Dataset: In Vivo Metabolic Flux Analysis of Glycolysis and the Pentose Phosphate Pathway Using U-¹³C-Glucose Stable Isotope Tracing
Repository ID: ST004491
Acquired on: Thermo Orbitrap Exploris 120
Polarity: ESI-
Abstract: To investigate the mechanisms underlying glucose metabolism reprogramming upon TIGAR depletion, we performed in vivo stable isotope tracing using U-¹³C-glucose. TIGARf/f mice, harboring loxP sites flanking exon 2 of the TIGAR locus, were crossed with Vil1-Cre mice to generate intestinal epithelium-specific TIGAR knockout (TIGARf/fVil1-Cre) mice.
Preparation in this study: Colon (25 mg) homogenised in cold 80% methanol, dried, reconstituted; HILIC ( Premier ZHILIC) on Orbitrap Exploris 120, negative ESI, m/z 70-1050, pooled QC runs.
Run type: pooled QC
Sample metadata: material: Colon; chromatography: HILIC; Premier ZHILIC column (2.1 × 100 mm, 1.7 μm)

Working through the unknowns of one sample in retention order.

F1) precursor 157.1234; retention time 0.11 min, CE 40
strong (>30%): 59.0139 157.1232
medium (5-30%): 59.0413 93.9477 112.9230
Ion C9H17O2-, likely [M-H]- of C9H18O2; structure open. The spectrum may be mixed.
Ranked candidates for C9H18O2 [M-H]-: 28% Heptyl acetate, CCCCCCCOC(C)=O | 72% other
Fragment ions: 59.0139 C2H3O2- loss of C7H14 | 157.1232 C9H17O2- precursor

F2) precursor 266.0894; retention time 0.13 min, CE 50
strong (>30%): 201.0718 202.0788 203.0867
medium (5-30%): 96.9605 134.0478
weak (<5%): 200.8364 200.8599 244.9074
Tentative composition C10H12N5O4-. Much of the strong signal is not assigned to this ion. The spectrum may be mixed.

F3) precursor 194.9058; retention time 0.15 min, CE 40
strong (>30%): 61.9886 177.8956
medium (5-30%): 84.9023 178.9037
Reads as inorganic or metal-containing ion.

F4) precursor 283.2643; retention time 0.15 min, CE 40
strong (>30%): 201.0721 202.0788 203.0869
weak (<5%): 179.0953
Composition C18H35O2-; not identified further. Much of the strong signal is not assigned to this ion.

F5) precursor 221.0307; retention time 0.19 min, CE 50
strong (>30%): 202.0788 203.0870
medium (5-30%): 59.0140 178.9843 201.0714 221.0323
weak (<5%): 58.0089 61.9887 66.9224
Low-mass fragments fit 59.0140 C2H3O2-. The spectrum may be mixed.

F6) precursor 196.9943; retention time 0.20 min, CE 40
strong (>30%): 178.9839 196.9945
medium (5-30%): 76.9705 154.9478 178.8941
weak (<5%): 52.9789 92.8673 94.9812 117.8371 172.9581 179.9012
Reads as inorganic or metal-containing ion.

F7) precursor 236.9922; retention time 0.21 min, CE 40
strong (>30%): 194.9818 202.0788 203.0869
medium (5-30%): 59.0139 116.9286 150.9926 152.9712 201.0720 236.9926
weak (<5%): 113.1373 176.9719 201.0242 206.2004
Precursor loses C2H2O to 194.9818. Low-mass fragments fit 59.0139 C2H3O2-.

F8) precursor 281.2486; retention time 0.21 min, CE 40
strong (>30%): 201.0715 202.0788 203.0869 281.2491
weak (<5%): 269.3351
Composition C18H33O2-; not identified further. Much of the strong signal is not assigned to this ion.

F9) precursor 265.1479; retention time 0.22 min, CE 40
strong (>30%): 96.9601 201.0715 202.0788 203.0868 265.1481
Composition C12H25O4S-; not identified further. Much of the strong signal is not assigned to this ion.

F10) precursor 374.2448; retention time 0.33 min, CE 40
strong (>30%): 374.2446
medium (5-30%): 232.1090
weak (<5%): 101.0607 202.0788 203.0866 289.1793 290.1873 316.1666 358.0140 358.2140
Tentatively CC(C)(C)C(=O)Nc1cc(NC(=O)C(C)(C)C)cc(NC(=O)C(C)(C)C)c1 (C21H33N3O3, [M-H]-). Class: Benzene and substituted derivatives.
Ranked candidates for C21H33N3O3 [M-H]-: 64% CC(C)(C)C(=O)Nc1cc(NC(=O)C(C)(C)C)cc(NC(=O)C(C)(C)C)c1 | 3% CC(C)(C)C(=O)Nc1ccc(NC(=O)C(C)(C)C)c(NC(=O)C(C)(C)C)c1 | 33% other
Fragment ions: 101.0607 C5H9O2- | 232.1090 C12H14N3O2- | 289.1793 C16H23N3O2-• | 290.1873 C16H24N3O2- loss of C5H8O | 316.1666 C17H22N3O3- loss of C4H10 | 358.2140 C20H28N3O3- loss of CH4 | 374.2446 C21H32N3O3- precursor

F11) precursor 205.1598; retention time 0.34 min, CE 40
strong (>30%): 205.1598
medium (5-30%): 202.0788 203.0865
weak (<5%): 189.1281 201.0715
Composition C14H21O-; not identified further.

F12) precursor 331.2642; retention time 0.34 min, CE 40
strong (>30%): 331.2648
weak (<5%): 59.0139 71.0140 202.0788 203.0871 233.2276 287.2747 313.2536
Ion C22H35O2-, likely [M-H]- of C22H36O2; structure open. Class: Fatty Acyls.
Fragment ions: 59.0139 C2H3O2- | 71.0140 C3H3O2- | 233.2276 C17H29- loss of C5H6O2 | 287.2747 C21H35- loss of CO2 | 313.2536 C22H33O- loss of H2O | 331.2648 C22H35O2- precursor

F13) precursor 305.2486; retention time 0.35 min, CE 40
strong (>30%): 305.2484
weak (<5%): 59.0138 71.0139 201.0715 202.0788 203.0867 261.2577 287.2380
Ion C20H33O2-, likely [M-H]- of C20H34O2; structure open.

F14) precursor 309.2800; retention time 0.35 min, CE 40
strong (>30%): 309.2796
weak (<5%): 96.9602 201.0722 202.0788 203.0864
Ion C20H37O2-, likely [M-H]- of C20H38O2; structure open.

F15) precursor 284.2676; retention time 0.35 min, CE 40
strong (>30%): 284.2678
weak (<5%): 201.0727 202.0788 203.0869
Composition C18H35O2-; not identified further. What was isolated is the M+1 isotope of that ion.

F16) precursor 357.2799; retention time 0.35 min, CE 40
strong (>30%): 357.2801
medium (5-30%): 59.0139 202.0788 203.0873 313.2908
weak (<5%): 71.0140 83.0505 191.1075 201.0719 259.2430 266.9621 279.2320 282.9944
Tentatively the lipid FA 24:5 (C24H38O2, [M-H]-).

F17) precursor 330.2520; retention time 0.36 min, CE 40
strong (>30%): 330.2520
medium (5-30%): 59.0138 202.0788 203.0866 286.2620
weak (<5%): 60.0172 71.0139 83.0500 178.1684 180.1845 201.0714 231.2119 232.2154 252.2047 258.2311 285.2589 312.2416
Precursor loses CO2 to 286.2620. Low-mass fragments fit 59.0138 C2H3O2-.

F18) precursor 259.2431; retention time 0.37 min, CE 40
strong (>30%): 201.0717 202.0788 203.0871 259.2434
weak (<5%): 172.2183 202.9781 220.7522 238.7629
Tentative composition C19H31-. This ion alone may not settle the call. Much of the strong signal is not assigned to this ion.

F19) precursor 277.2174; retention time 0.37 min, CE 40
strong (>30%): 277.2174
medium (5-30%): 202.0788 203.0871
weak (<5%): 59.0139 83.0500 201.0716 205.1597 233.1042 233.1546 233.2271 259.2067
Ion C18H29O2-, likely [M-H]- of C18H30O2; structure open.

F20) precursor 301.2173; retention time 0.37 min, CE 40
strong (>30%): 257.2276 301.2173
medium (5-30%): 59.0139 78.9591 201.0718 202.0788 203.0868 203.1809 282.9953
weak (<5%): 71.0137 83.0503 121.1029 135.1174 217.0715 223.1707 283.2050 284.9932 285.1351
Likely the lipid FA 20:5 (C20H30O2, [M-H]-).

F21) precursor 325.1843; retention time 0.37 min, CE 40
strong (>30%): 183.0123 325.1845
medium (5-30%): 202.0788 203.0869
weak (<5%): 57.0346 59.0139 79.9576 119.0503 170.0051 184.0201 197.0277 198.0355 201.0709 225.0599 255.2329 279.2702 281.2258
Ion C18H29O3S-, likely [M-H]- of C18H30O3S; structure open. Class: Benzene and substituted derivatives.
Ranked candidates for C18H30O3S [M-H]-: 9% 4-dodecan-3-ylbenzenesulfonic acid, CCCCCCCCCC(CC)c1ccc(S(=O)(=O)O)cc1 | 8% Dodecylbenzenesulfonic acid, CCCCCCCCCCCCc1ccc(S(=O)(=O)O)cc1 | 7% 2-dodecylbenzenesulfonic acid, CCCCCCCCCCCCc1ccccc1S(=O)(=O)O | 4% 4-dodecan-4-ylbenzenesulfonic acid, CCCCCCCCC(CCC)c1ccc(S(=O)(=O)O)cc1 | 4% 4-dodecan-6-ylbenzenesulfonic acid, CCCCCCC(CCCCC)c1ccc(S(=O)(=O)O)cc1 | 68% other
Fragment ions: 59.0139 C2H3O2- | 183.0123 C8H7O3S- | 197.0277 C9H9O3S- | 325.1845 C18H29O3S- precursor

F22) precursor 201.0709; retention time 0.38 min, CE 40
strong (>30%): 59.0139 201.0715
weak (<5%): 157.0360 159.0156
Composition C16H9-; not identified further. Possibly formed in the source. Much of the strong signal is not assigned to this ion.

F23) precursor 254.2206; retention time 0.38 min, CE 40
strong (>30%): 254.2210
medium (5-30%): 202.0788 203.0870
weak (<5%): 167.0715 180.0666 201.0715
Composition C16H29O2-; not identified further. What was isolated is the M+1 isotope of that ion.

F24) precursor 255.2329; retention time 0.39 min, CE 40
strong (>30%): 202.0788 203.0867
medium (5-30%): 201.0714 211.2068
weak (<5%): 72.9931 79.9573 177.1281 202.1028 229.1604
Ion C16H31O2-, likely [M-H]- of C16H32O2; structure open. Much of the strong signal is not assigned to this ion.

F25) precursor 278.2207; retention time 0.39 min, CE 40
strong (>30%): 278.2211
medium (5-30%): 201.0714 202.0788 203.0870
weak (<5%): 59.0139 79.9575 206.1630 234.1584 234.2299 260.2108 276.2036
Composition C18H29O2-; not identified further. What was isolated is the M+1 isotope of that ion.
